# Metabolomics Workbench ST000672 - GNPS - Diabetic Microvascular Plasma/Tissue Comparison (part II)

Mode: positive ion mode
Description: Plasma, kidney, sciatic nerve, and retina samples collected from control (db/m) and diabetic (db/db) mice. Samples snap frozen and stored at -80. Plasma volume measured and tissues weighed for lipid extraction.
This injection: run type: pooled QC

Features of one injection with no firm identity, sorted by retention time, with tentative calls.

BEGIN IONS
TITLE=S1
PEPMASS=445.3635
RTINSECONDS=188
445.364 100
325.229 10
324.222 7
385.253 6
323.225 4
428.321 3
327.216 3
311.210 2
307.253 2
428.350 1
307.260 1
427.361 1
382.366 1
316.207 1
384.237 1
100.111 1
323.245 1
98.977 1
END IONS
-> Tentative composition C27H50NaO3+. This ion alone may not settle the call.

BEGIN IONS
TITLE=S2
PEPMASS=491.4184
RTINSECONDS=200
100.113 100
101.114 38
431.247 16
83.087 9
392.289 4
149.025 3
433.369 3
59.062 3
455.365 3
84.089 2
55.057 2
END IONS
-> By mass alone: 100.113 C6H14N+, 83.087 C6H11+. Formula: undetermined. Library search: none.

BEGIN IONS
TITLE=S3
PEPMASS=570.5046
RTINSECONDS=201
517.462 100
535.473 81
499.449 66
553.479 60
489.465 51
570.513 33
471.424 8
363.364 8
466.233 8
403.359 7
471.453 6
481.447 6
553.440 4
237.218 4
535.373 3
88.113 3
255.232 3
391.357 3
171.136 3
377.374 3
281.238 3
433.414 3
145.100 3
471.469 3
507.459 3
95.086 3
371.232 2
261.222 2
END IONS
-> Neutral losses: NH3 to 553.479. Formula candidates: C34H68NO5+ (56% of fragment height). The first would be C34H64O5 as [M+NH4]+. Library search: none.

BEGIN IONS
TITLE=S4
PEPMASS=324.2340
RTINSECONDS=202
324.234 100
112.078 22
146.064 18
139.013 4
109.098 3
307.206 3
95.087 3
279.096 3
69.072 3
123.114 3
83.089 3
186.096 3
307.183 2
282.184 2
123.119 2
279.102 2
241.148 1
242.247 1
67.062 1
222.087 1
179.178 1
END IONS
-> By mass alone: 95.087 C7H11+. Formula: undetermined. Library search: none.

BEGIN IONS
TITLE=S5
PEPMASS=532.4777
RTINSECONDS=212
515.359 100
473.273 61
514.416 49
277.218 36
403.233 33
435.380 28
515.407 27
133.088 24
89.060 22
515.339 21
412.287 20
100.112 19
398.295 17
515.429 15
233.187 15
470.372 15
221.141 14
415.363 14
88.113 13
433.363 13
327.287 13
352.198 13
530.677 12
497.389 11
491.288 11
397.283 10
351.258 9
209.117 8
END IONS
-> By mass alone: 100.112 C6H14N+, 89.060 C4H9O2+. Often a marker: 89.060 (polyethylene glycol unit); isomers are possible. Formula: undetermined. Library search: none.

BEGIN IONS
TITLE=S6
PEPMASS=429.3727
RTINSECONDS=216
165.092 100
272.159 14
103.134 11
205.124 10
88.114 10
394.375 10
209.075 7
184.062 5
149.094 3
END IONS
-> Assigned ions: 205.124 C13H17O2+, 165.092 C10H13O2+. Tentative composition C29H49O2+.

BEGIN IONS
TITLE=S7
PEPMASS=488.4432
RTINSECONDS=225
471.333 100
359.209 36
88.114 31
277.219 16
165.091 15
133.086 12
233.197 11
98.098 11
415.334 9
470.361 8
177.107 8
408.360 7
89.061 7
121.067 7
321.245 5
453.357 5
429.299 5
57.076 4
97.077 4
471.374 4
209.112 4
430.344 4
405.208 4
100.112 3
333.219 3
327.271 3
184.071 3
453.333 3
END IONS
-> By mass alone: 98.098 C6H12N+, 89.061 C4H9O2+. Formula: undetermined. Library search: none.

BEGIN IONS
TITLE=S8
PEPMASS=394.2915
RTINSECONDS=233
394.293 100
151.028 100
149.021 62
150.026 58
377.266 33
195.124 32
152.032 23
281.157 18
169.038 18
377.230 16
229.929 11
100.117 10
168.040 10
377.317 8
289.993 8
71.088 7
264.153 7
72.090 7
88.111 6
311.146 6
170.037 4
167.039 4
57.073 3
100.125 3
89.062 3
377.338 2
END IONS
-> Neutral losses: NH3 to 377.266. By mass alone: 168.040 C6H6N3O3+, 88.111 C5H14N+. Formula: undetermined. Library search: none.

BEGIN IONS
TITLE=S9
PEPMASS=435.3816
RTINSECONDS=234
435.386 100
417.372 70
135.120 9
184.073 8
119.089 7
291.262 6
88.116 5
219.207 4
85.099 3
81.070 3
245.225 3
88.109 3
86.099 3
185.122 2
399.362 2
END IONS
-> Neutral losses: H2O to 417.372. Formula candidates: C28H51O3+ (34% of fragment height). The first would be C28H50O3 as [M+H]+. Assuming C28H51O3+: peaks explained: 417.372 C28H49O2+, 81.070 C6H9+. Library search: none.

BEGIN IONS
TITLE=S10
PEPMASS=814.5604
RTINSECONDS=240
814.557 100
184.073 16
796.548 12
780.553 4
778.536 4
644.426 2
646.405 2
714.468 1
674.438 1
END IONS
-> Tentative composition C44H81NO10P+. Likely class: Glycerophospholipids.

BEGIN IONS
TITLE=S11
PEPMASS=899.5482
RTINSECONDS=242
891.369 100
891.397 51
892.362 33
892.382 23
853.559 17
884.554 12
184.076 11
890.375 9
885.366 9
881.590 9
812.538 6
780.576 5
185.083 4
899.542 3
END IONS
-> Tentative composition C50H80N2O10P+. This ion alone may not settle the call. Some main peaks are unassigned, so the spectrum may be mixed.

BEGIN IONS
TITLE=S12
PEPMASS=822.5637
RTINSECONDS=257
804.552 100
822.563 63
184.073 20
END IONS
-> Neutral losses: H2O to 804.552. Assigned ions: 804.552 C46H79NO8P+, 184.073 C5H15NO4P+. Likely the lipid PC 38:6;O (C46H80NO9P, [M+H]+).

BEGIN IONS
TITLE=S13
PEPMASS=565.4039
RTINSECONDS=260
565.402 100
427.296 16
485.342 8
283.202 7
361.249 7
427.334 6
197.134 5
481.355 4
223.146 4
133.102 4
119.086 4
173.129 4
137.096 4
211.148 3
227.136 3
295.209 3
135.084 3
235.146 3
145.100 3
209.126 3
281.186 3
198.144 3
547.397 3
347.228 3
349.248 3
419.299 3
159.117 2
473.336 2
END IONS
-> Neutral losses: H2O to 547.397. By mass alone: 159.117 C12H15+, 133.102 C10H13+, 119.086 C9H11+. Formula: undetermined. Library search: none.

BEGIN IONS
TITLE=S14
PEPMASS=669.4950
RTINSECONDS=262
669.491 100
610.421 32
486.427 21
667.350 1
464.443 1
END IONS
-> Neutral losses: C3H9N to 610.421. A weak lead: SM 30:1;O2, C35H71N2O6P, [M+Na]+.

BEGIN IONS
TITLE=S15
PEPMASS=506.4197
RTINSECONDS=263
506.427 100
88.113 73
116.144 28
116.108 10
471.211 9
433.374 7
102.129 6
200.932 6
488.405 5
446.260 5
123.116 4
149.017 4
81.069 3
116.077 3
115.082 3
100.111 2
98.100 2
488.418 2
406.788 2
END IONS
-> By mass alone: 116.144 C7H18N+, 116.108 C6H14NO+, 88.113 C5H14N+. Formula candidates: C31H56NO4+ (42% of fragment height). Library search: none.

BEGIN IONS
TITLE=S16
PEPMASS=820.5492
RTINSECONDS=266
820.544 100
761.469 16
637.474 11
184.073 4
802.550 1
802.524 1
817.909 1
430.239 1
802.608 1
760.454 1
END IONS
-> Tentative composition C46H79NO9P+. This ion alone may not settle the call.

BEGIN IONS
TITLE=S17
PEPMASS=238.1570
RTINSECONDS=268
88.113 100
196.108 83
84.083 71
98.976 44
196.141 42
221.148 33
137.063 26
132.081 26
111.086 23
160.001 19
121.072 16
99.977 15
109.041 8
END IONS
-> By mass alone: 132.081 C9H10N+, 88.113 C5H14N+. Formula: undetermined. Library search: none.

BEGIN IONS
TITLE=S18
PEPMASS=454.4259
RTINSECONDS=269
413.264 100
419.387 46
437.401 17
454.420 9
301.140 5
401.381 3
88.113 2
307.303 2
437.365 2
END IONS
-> Neutral losses: NH3 to 437.401. C28H56NO3+; most likely C28H52O3 as [M+NH4]+. No structure assigned. Some main peaks are unassigned, so the spectrum may be mixed.

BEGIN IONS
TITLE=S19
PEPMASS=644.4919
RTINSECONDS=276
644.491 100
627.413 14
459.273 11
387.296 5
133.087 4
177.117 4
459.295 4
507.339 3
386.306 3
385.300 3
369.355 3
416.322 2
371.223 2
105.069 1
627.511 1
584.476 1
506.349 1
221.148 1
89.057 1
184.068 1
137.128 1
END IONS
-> By mass alone: 133.087 C6H13O3+, 105.069 C8H9+. Often a marker: 133.087 (polyethylene glycol unit); isomers are possible. Formula: undetermined. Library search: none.
